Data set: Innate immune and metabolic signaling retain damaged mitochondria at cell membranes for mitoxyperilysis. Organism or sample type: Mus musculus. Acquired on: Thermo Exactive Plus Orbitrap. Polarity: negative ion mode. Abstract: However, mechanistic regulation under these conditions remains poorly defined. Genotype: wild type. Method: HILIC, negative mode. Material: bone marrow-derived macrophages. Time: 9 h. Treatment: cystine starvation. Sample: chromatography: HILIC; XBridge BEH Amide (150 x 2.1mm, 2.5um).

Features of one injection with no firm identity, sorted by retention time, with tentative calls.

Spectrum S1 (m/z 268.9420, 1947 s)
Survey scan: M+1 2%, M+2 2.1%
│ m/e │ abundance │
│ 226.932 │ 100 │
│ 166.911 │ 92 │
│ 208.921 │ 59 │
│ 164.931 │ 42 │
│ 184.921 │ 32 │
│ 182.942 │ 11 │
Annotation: Likely inorganic or metal-containing ion. Estimated probability 0.80.

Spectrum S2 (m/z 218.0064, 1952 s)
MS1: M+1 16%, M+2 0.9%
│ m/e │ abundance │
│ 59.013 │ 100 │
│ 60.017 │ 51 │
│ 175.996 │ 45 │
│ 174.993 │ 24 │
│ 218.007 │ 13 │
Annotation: Losses from the precursor: C2H2O to 175.996. Fragments with one fitting formula: 59.013 C2H3O2-.

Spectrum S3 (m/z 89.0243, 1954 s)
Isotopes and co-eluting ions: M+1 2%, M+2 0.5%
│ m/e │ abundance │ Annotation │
│ 89.024 │ 100 │ precursor │
│ 59.013 │ 44 │ C2H3O2- (CH2O lost) │
│ 60.993 │ 22 │ CHO3- (C2H4 lost) │
│ 69.022 │ 2 │  │
Annotation: Best ion formula, uncertain: C3H5O3-. Estimated probability 0.76.
